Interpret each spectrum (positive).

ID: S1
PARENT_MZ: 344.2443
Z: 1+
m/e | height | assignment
99.044 | 42 | C5H7O2+
127.112 | 26 | C8H15O+
155.107 | 22 | C9H15O2+
205.122 | 75 | 
223.133 | 100 | 
224.136 | 18 | 
291.195 | 53 | C18H27O3+
309.205 | 71 | C18H29O4+
310.209 | 17 | 
313.106 | 17 | 
ID: Ion C18H34NO5+, likely [M+NH4]+ of C18H30O5; structure open. (p = 0.91). Retention 220 s.

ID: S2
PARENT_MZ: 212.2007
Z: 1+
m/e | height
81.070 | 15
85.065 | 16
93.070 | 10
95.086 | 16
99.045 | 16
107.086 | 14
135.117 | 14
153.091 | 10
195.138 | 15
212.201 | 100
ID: Ion C13H26NO+, likely [M+H]+ of C13H25NO; structure open. Retention 221 s.

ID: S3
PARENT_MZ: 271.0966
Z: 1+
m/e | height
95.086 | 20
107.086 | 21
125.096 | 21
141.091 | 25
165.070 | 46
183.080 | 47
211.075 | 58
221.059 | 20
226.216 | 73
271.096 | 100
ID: Neutral losses: C2H4O2 to 211.075. By mass alone: 107.086 C8H11+. Formula: undetermined. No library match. Retention 221 s.

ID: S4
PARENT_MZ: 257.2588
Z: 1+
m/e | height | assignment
95.086 | 4 | 
105.034 | 13 | 
155.143 | 4 | C10H19O+ from *C(=O)CCCCCCCCC
197.012 | 8 | 
212.201 | 100 | C13H26NO+
213.204 | 18 | 
215.022 | 4 | 
257.258 | 51 | C15H33N2O+ (precursor)
ID: [M+H]+ of C15H32N2O, probably N-[3-(dimethylamino)propyl]decanamide, CCCCCCCCCC(=O)NCCCN(C)C. Class: Fatty Acyls. (p = 0.76). Retention 222 s.
Ranked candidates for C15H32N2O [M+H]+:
- N-[3-(dimethylamino)propyl]decanamide, CCCCCCCCCC(=O)NCCCN(C)C (76%)
- other (24%)

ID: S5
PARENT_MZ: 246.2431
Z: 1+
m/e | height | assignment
88.076 | 7 | 
102.092 | 3 | 
105.035 | 1 | 
106.087 | 6 | 
119.086 | 1 | 
124.087 | 11 | 
172.170 | 1 | C10H22NO+
228.232 | 5 | C14H30NO+
229.239 | 1 | 
246.243 | 100 | C14H32NO2+ (precursor)
ID: Composition C14H32NO2+; not identified further. (p = 0.97). Retention 222 s.

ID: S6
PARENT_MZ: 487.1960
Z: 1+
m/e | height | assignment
107.049 | 21 | C7H7O+
133.065 | 23 | C9H9O+
147.080 | 8 | C10H11O+
153.055 | 12 | C8H9O3+
177.055 | 19 | C10H9O3+
178.062 | 14 | C10H10O3+•
179.070 | 8 | C10H11O3+
191.070 | 11 | C11H11O3+
325.143 | 100 | C20H21O4+
326.147 | 26 | 
ID: Best ion formula, uncertain: C26H31O9+. A better scan would help confirm this. (p = 0.73). Retention 223 s.

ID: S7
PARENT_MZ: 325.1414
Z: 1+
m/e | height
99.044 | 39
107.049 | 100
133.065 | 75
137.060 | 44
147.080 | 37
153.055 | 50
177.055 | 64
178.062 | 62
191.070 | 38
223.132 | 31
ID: Tentative formulas, best first: C13H26O7P+ (87% of fragment height). The first would be C13H25O7P as [M+H]+. Assuming C13H26O7P+: peaks explained: 223.132 C13H19O3+, 191.070 C11H11O3+, 177.055 C10H9O3+, 153.055 C8H9O3+, 147.080 C10H11O+, 137.060 C8H9O2+, 133.065 C9H9O+, 107.049 C7H7O+, 99.044 C5H7O2+. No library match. Retention 223 s.

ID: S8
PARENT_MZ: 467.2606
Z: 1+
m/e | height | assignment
95.086 | 15 | C7H11+
99.044 | 22 | C5H7O2+
107.086 | 15 | C8H11+
109.065 | 15 | C7H9O+
123.044 | 15 | C7H7O2+
123.080 | 16 | C8H11O+
125.096 | 23 | 
227.131 | 17 | 
251.125 | 100 | C12H20NaO4+
467.260 | 87 | C23H40NaO8+ (precursor)
ID: Best ion formula, uncertain: C23H40NaO8+. This spectrum alone may not be enough to confirm it. (p = 0.64). Retention 223 s.

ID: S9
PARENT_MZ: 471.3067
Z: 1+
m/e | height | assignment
81.070 | 19 | C6H9+
99.044 | 14 | C5H7O2+
107.086 | 16 | C8H11+
123.117 | 21 | C9H15+
125.096 | 24 | 
202.107 | 38 | C9H16NO4+
324.217 | 20 | C18H30NO4+
331.186 | 13 | C15H27N2O6+
371.217 | 49 | C18H31N2O6+
471.308 | 100 | C24H43N2O7+ (precursor)
ID: Best ion formula, uncertain: C24H43N2O7+. A better scan would help confirm this. (p = 0.76). Retention 224 s.

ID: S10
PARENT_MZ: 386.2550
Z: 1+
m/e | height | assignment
99.045 | 54 | C5H7O2+
125.096 | 45 | 
137.060 | 59 | C8H9O2+
167.070 | 49 | C9H11O3+
183.102 | 26 | C10H15O3+
293.175 | 24 | C17H25O4+
333.206 | 48 | C20H29O4+
337.107 | 30 | 
351.216 | 100 | C20H31O5+
352.220 | 25 | 
ID: Ion C20H36NO6+, likely [M+NH4]+ of C20H32O6; structure open. A better scan would help confirm this. (p = 0.81). Retention 225 s.

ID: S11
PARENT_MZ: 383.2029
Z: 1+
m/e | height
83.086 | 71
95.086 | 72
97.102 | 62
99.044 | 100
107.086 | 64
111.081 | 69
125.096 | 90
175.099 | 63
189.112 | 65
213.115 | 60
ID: By mass alone: 111.081 C7H11O+, 107.086 C8H11+, 99.044 C5H7O2+, 97.102 C7H13+, 95.086 C7H11+, 83.086 C6H11+. Tentative formulas, best first: C15H31N2O9+ (91% of fragment height). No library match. Retention 225 s.

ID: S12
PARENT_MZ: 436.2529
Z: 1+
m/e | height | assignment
83.086 | 43 | C6H11+
111.081 | 31 | C7H11O+
125.096 | 52 | 
175.096 | 61 | C8H15O4+
189.112 | 63 | C9H17O4+
213.112 | 81 | C11H17O4+
227.128 | 96 | C12H19O4+
231.122 | 98 | C11H19O5+
245.138 | 100 | C12H21O5+
401.217 | 80 | C20H33O8+
ID: Best ion formula, uncertain: C20H38NO9+. Retention 226 s.

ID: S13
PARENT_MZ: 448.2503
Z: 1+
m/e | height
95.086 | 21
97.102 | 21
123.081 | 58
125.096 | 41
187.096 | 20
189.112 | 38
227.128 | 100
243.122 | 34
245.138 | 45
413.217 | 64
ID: By mass alone: 123.081 C8H11O+, 97.102 C7H13+, 95.086 C7H11+. Formula: undetermined. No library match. Retention 226 s.

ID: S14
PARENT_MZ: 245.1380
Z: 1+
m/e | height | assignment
83.050 | 49 | C5H7O+
83.086 | 34 | C6H11+
97.102 | 97 | C7H13+
107.086 | 29 | C8H11+
125.096 | 100 | 
127.112 | 45 | C8H15O+
189.112 | 86 | C9H17O4+
226.180 | 97 | 
227.183 | 32 | 
245.142 | 90 | C12H21O5+ (precursor)
ID: Best ion formula, uncertain: C12H21O5+. (p = 0.67). Retention 227 s.

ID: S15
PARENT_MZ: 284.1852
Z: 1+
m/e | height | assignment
81.071 | 19 | C6H9+
93.070 | 18 | C7H9+
95.086 | 21 | C7H11+
105.034 | 23 | C7H5O+
107.086 | 20 | C8H11+
163.075 | 100 | 
193.122 | 18 | C12H17O2+
207.138 | 23 | C13H19O2+
225.091 | 18 | 
253.086 | 58 | 
ID: Ion C15H26NO4+, likely [M+NH4]+ of C15H22O4; structure open. (p = 0.81). Retention 228 s.

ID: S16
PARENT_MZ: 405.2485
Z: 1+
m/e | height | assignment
83.086 | 20 | C6H11+
97.102 | 72 | C7H13+
107.086 | 25 | C8H11+
125.096 | 100 | 
171.101 | 19 | C9H15O3+
189.112 | 84 | C9H17O4+
217.143 | 71 | C11H21O4+
227.128 | 38 | C12H19O4+
245.138 | 66 | C12H21O5+
387.238 | 43 | C20H35O7+
ID: Best ion formula, uncertain: C20H37O8+. Retention 228 s.

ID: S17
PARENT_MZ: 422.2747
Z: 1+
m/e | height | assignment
97.102 | 59 | C7H13+
107.086 | 23 | C8H11+
125.096 | 96 | 
189.112 | 90 | C9H17O4+
217.143 | 100 | C11H21O4+
227.128 | 39 | C12H19O4+
245.138 | 91 | C12H21O5+
369.227 | 25 | C20H33O6+
387.238 | 83 | C20H35O7+
388.241 | 26 | 
ID: Best ion formula, uncertain: C20H40NO8+. Retention 229 s.

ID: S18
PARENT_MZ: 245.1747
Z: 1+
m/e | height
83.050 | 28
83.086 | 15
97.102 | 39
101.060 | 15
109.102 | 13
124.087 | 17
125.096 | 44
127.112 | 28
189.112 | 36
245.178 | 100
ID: Neutral losses: C4H8 to 189.112. Tentative formulas, best first: C13H25O4+ (72% of fragment height). The first would be C13H24O4 as [M+H]+. Assuming C13H25O4+: fragments: 189.112 C9H17O4+, 127.112 C8H15O+, 109.102 C8H13+, 101.060 C5H9O2+, 97.102 C7H13+, 83.086 C6H11+, 83.050 C5H7O+. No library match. Retention 229 s.

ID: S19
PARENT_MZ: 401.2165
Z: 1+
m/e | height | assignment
83.086 | 100 | C6H11+
97.102 | 66 | C7H13+
111.081 | 49 | C7H11O+
125.096 | 79 | 
157.086 | 23 | C8H13O3+
175.096 | 58 | C8H15O4+
189.112 | 52 | C9H17O4+
213.112 | 34 | C11H17O4+
227.128 | 37 | C12H19O4+
401.216 | 59 | C20H33O8+ (precursor)
ID: Best ion formula, uncertain: C20H33O8+. (p = 0.70). Retention 229 s.

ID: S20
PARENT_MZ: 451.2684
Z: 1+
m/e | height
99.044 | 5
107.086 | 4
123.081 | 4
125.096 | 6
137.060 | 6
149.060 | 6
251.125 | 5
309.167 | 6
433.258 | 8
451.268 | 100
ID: Neutral losses: H2O to 433.258. By mass alone: 123.081 C8H11O+, 107.086 C8H11+, 99.044 C5H7O2+. Tentative formulas, best first: C23H40NaO7+ (87% of fragment height). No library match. Retention 230 s.

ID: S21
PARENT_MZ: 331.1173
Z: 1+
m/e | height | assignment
81.070 | 10 | C6H9+
95.086 | 10 | C7H11+
137.060 | 48 | C8H9O2+
149.060 | 12 | C9H9O2+
167.070 | 51 | C9H11O3+
211.075 | 12 | C14H11O2+
251.164 | 22 | 
271.096 | 10 | C16H15O4+
288.099 | 16 | C16H16O5+•
331.117 | 100 | C18H19O6+ (precursor)
ID: Ion C18H19O6+, likely [M+H]+ of C18H18O6; structure open. (p = 0.80). Retention 230 s.

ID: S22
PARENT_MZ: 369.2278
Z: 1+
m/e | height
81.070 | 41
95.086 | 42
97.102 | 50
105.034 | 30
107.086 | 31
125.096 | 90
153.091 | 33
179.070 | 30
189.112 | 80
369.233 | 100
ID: Tentative formulas, best first: C20H33O6+ (100% of fragment height). Assuming C20H33O6+: fragments: 189.112 C9H17O4+, 179.070 C10H11O3+, 153.091 C9H13O2+, 107.086 C8H11+, 105.034 C7H5O+, 97.102 C7H13+, 95.086 C7H11+, 81.070 C6H9+. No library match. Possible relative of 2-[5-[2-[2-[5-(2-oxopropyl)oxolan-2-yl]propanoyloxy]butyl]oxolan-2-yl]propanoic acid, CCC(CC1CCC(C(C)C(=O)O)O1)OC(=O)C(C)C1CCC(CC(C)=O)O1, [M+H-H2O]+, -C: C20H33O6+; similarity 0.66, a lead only. Retention 230 s.

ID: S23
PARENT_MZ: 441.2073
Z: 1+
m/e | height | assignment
95.050 | 4 | C6H7O+
95.086 | 5 | C7H11+
99.044 | 7 | C5H7O2+
107.086 | 5 | C8H11+
109.065 | 5 | C7H9O+
121.103 | 5 | 
125.096 | 7 | 
143.107 | 15 | C8H15O2+
245.070 | 5 | 
441.208 | 100 | C20H34NaO9+ (precursor)
ID: Best ion formula, uncertain: C20H34NaO9+. Retention 231 s.

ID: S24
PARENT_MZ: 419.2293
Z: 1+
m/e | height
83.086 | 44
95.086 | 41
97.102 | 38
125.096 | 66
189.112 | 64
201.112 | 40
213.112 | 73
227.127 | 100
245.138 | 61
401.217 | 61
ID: Likely magnesium adduct ion: MgC17H36N4O4Cl+. (p = 0.58). Retention 232 s.

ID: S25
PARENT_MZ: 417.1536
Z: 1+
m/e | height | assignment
99.044 | 11 | C5H7O2+
125.096 | 12 | 
167.070 | 100 | C9H11O3+
168.076 | 11 | 
173.060 | 20 | C11H9O2+
181.049 | 53 | C9H9O4+
191.070 | 25 | C11H11O3+
213.112 | 9 | C11H17O4+
233.081 | 10 | C13H13O4+
387.143 | 10 | C21H23O7+
ID: Tentatively Ciwujiatone, COc1cc(C(=O)C2COC(c3cc(OC)c(O)c(OC)c3)C2CO)cc(OC)c1O (C22H26O9, [M+H-H2O]+). Class: Furanoid lignans. (p = 0.53). Retention 232 s.
Ranked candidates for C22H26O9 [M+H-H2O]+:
- Ciwujiatone, COc1cc(C(=O)C2COC(c3cc(OC)c(O)c(OC)c3)C2CO)cc(OC)c1O (53%)
- COc1cc(C2OCC3C2COC3(O)c2cc(OC)c(O)c(OC)c2)cc(OC)c1O (in silico) (3%)
- other (44%)

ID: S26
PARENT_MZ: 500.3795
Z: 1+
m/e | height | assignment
83.086 | 10 | C6H11+
85.029 | 14 | C4H5O2+
89.060 | 19 | C4H9O2+
99.044 | 15 | C5H7O2+
115.076 | 11 | C6H11O2+
117.091 | 100 | C6H13O2+
133.086 | 14 | C6H13O3+
145.049 | 10 | C6H9O4+
175.133 | 40 | C9H19O3+
233.174 | 14 | C12H25O4+
ID: Ion C24H54NO9+, likely [M+NH4]+ of C24H50O9; structure open. (p = 0.79). Retention 234 s.
Ranked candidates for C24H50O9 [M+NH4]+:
- PPG (8), CC(O)COC(C)COC(C)COC(C)COC(C)COC(C)COC(C)COC(C)CO (10%)
- other (90%)

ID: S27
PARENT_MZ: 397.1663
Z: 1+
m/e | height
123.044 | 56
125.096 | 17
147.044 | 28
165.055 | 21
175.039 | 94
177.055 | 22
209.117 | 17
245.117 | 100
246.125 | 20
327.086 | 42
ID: By mass alone: 123.044 C7H7O2+. Tentative formulas, best first: C23H25O6+ (93% of fragment height). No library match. Retention 236 s.

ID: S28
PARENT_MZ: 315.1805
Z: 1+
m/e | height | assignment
81.070 | 35 | C6H9+
83.086 | 27 | C6H11+
95.087 | 24 | 
97.102 | 79 | C7H13+
107.086 | 35 | C8H11+
123.119 | 25 | 
125.096 | 100 | 
149.060 | 89 | C9H9O2+
189.112 | 67 | C9H17O4+
315.181 | 54 | C16H27O6+ (precursor)
ID: Ion C16H27O6+, likely [M+H]+ of C16H26O6; structure open. A better scan would help confirm this. (p = 0.71). Retention 236 s.

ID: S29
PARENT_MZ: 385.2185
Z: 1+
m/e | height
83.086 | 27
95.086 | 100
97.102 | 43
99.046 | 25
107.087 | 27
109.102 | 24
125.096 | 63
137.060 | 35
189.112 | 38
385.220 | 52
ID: By mass alone: 109.102 C8H13+, 97.102 C7H13+, 95.086 C7H11+, 83.086 C6H11+. Formula: undetermined. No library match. Retention 237 s.

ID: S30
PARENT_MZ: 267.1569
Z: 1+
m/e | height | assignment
81.071 | 29 | C6H9+
95.086 | 34 | C7H11+
99.044 | 38 | C5H7O2+
99.081 | 30 | C6H11O+
107.087 | 30 | 
109.029 | 26 | C6H5O2+
121.101 | 27 | C9H13+
209.118 | 38 | 
249.148 | 36 | 
267.157 | 100 | C13H24NaO4+ (precursor)
ID: Best ion formula, uncertain: C13H24NaO4+. This ion alone may not settle the call. (p = 0.79). Retention 238 s.

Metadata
Listed for the study as a whole: Homo sapiens, environmental samples
Instrument: Orbitrap (Q-Exactive)
Preparation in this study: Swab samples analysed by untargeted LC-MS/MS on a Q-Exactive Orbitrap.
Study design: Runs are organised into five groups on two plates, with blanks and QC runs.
Material: swab
Repository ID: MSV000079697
